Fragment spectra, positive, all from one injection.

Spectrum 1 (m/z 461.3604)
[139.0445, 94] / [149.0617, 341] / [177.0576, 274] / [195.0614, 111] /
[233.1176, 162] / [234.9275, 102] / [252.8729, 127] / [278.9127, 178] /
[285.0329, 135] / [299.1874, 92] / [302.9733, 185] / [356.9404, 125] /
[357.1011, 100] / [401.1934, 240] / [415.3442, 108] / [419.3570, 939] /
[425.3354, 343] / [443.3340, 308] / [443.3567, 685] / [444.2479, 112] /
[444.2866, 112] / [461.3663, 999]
Ion formula probably C29H49O4+. A better scan would help confirm this. Observed at 4.5 min.

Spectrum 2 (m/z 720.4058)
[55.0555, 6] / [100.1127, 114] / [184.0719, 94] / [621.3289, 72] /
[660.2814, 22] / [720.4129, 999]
Fragments with one fitting formula: 100.1127 C6H14N+. Ranked ion formulas (unconfirmed): C35H63NO12P+ 0.12. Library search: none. Observed at 4.8 min.

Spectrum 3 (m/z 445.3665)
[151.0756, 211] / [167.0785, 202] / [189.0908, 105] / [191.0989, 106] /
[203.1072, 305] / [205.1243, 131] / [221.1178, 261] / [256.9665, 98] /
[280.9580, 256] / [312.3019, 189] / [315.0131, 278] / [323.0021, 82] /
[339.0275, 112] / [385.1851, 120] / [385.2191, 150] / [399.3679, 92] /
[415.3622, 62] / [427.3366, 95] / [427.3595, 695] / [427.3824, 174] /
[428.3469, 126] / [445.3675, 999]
Ion formula probably C29H49O3+. Observed at 4.5 min.

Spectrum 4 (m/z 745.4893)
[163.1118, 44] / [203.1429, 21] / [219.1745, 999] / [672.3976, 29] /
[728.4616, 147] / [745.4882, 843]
Tentatively CC(C)(C)c1cc(Cn2c(=O)n(Cc3cc(C(C)(C)C)c(O)c(C(C)(C)C)c3)c(=O)n(Cc3cc(C(C)(C)C)c(O)c(C(C)(C)C)c3)c2=O)ccc1O (C44H61N3O6, [M+NH4]+). Likely class: Benzene and substituted derivatives. Observed at 4.3 min.
Structure candidates for C44H61N3O6 [M+NH4]+, most likely first: CC(C)(C)c1cc(Cn2c(=O)n(Cc3cc(C(C)(C)C)c(O)c(C(C)(C)C)c3)c(=O)n(Cc3cc(C(C)(C)C)c(O)c(C(C)(C)C)c3)c2=O)ccc1O: 0.67; something else: 0.33
Assigned peaks: 745.4882 C44H65N4O6+ precursor; 728.4616 C44H62N3O6+ (NH3 lost); 219.1745 C15H23O+; 163.1118 C11H15O+

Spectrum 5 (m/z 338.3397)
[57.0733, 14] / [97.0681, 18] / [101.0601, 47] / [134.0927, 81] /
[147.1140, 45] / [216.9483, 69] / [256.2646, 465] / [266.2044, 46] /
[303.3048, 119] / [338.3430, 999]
The ion is C22H44NO+. A better scan would help confirm this. Observed at 4.3 min.
Structure candidates for C22H43NO [M+H]+, most likely first: N-cyclohexylhexadecanamide, CCCCCCCCCCCCCCCC(=O)NC1CCCCC1: 0.09; something else: 0.91
Assigned peaks: 338.3430 C22H44NO+ precursor; 303.3048 C22H39+ (H2O + NH3 lost); 256.2646 C16H34NO+ (C6H10 lost)

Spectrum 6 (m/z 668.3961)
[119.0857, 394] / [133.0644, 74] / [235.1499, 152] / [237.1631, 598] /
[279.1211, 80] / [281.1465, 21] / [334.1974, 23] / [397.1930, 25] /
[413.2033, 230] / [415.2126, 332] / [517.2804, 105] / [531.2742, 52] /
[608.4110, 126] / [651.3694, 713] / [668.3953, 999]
Neutral losses: NH3 to 651.3694. Fragments with one fitting formula: 119.0857 C9H11+. No formula scored well. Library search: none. Observed at 4.2 min.

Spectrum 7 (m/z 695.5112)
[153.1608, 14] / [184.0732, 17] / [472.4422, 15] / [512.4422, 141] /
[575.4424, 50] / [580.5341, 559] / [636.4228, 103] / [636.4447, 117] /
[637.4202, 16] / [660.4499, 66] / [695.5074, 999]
The ion is C37H73N2NaO6P+. Observed at 4.6 min.

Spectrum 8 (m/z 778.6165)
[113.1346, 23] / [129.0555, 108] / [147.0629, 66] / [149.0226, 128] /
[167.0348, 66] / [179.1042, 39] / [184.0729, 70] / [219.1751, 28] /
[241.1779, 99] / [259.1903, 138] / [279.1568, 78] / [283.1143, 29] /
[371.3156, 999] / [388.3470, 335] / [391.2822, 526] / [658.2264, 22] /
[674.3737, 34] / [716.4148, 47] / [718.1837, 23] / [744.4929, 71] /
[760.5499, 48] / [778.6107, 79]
Likely formula C46H80O8 ([M+NH4]+, ion C46H84NO8+). Another ion of the same compound would help confirm this. Observed at 4.3 min.
Assigned peaks: 778.6107 C46H84NO8+ precursor; 391.2822 C24H39O4+; 371.3156 C22H43O4+; 259.1903 C14H27O4+; 167.0348 C8H7O4+; 149.0226 C8H5O3+; 129.0555 C6H9O3+

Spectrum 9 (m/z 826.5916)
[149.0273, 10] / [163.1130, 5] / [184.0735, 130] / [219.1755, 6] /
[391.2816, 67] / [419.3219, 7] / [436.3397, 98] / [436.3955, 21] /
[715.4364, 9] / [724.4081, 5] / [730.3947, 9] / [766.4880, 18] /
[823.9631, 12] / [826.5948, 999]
Tentatively the lipid PC 38:4;O (C46H84NO9P, [M+H]+). Observed at 4.3 min.

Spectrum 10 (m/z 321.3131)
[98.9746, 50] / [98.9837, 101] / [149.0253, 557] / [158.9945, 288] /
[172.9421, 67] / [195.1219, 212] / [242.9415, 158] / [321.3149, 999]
Ion formula probably C22H41O+. A better scan would help confirm this. Observed at 4.6 min.

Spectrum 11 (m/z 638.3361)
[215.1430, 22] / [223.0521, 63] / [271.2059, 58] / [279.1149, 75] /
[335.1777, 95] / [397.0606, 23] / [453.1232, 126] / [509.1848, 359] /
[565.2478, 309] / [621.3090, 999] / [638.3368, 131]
Ion formula probably C33H54NO7P2+. Observed at 4.7 min.
Structure candidates for C33H50O7P2 [M+NH4]+, most likely first: CC(C)(C)c1ccc(OP2OCC3(CO2)COP(=O)(Oc2ccc(C(C)(C)C)cc2C(C)(C)C)OC3)c(C(C)(C)C)c1: 0.39; something else: 0.61
Assigned peaks: 638.3368 C33H54NO7P2+ precursor; 621.3090 C33H51O7P2+ (NH3 lost); 565.2478 C29H43O7P2+ (C4H11N lost); 509.1848 C25H35O7P2+; 453.1232 C21H27O7P2+; 279.1149 C15H20O3P+; 271.2059 C19H27O+; 223.0521 C11H12O3P+

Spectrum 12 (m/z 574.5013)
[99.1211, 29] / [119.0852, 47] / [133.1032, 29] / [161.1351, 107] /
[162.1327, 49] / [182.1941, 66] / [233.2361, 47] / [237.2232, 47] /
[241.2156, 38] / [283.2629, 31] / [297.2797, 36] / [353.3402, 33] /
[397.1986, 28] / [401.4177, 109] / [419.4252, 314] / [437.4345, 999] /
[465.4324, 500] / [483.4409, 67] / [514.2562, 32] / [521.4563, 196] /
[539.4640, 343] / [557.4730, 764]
Likely formula C33H64O6 ([M+NH4]+, ion C33H68NO6+). Likely class: Fatty Acyls. Observed at 4.2 min.
Assigned peaks: 539.4640 C33H63O5+ (H2O + NH3 lost); 521.4563 C33H61O4+ (2 H2O + NH3 lost); 483.4409 C30H59O4+ (C3H9NO2 lost); 465.4324 C30H57O3+; 437.4345 C29H57O2+; 119.0852 C9H11+

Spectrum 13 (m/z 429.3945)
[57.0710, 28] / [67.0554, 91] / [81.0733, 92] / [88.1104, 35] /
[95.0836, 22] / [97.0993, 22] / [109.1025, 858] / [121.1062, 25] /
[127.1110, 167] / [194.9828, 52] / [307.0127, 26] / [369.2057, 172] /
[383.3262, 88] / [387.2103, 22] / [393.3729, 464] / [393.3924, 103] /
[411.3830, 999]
Ion formula probably C26H53O4+. Another ion of the same compound would help confirm this. Observed at 4.7 min.
Assigned peaks: 411.3830 C26H51O3+ (H2O lost); 393.3729 C26H49O2+ (2 H2O lost); 127.1110 C8H15O+

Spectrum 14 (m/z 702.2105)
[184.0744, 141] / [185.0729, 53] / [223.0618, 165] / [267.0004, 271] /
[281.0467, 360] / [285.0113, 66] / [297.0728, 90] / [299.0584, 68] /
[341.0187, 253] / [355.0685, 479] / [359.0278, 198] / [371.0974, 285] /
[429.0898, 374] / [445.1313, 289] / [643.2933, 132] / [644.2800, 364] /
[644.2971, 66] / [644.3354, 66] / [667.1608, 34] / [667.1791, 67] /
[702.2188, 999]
Reads as siloxane background ion. A better scan would help confirm this. Observed at 4.7 min.

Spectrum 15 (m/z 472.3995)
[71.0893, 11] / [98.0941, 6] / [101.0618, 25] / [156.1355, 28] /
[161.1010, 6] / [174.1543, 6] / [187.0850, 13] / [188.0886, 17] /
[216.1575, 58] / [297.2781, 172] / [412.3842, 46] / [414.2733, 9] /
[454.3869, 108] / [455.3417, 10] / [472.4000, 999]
Ion formula probably C27H54NO5+. Observed at 4.7 min.
Structure candidates for C27H53NO5 [M+H]+, most likely first: CCCCCCCCCCCCCCCC(=O)OC(C)CN(CC(C)O)CC(C)OC(C)=O (in silico): 0.12; something else: 0.88
Assigned peaks: 472.4000 C27H54NO5+ precursor; 454.3869 C27H52NO4+ (H2O lost); 297.2781 C19H37O2+

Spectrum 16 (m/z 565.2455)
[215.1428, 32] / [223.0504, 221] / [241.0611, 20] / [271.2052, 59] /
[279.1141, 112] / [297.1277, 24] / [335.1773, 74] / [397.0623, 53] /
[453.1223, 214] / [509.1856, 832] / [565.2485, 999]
Ion formula probably C29H43O7P2+. Observed at 4.8 min.
Assigned peaks: 565.2485 C29H43O7P2+ precursor; 509.1856 C25H35O7P2+ (C4H8 lost); 453.1223 C21H27O7P2+; 397.0623 C17H19O7P2+; 335.1773 C19H28O3P+; 271.2052 C19H27O+; 223.0504 C4H17O6P2+

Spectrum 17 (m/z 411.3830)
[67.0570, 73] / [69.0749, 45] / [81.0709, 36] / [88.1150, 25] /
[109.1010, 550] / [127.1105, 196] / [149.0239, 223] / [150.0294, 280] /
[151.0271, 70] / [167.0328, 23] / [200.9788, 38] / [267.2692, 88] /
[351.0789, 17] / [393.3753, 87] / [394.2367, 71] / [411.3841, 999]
The ion is C26H51O3+. Observed at 4.6 min.

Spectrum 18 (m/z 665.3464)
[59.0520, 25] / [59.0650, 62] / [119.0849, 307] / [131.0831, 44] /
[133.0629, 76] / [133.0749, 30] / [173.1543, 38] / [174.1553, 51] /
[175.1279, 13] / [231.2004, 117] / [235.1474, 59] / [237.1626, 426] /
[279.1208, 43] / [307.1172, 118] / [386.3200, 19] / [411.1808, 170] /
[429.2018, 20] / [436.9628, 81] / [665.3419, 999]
Fragments with one fitting formula: 173.1543 C10H21O2+, 119.0849 C9H11+. No formula scored well. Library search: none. Observed at 4.3 min.

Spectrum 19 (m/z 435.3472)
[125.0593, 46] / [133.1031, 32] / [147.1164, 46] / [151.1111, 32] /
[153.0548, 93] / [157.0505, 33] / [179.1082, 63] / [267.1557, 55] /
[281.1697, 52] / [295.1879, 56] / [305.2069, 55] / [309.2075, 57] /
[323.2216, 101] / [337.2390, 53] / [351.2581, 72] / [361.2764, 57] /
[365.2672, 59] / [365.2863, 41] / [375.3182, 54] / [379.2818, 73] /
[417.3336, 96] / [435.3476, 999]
Ion formula probably C27H47O4+. Observed at 4.6 min.

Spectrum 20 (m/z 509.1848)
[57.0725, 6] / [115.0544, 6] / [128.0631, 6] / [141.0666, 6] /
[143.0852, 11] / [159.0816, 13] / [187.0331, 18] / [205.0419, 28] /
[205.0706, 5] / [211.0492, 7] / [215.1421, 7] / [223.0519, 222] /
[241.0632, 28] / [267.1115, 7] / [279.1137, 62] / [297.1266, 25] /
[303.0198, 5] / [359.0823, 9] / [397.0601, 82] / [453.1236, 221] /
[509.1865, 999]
Reads as metal adduct ion. Observed at 4.8 min.

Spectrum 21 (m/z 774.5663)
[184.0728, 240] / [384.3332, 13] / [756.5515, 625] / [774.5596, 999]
Likely the lipid PC 34:2;O (C42H80NO9P, [M+H]+). Observed at 4.4 min.
Assigned peaks: 774.5596 C42H81NO9P+ precursor; 756.5515 C42H79NO8P+ (H2O lost); 184.0728 C5H15NO4P+

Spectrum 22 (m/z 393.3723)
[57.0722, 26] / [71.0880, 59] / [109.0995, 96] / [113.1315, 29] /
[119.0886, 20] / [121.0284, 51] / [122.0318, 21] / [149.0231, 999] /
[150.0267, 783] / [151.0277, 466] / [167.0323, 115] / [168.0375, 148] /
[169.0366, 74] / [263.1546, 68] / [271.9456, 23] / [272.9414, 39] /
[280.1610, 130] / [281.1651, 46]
Ion formula probably C26H49O2+. Another ion of the same compound would help confirm this. Some main peaks are unassigned, so the spectrum may be mixed. Observed at 4.6 min.

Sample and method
Species: Homo sapiens
Material: plasma
Clinical group: metabolic syndrome
Time: visit 4
Dataset: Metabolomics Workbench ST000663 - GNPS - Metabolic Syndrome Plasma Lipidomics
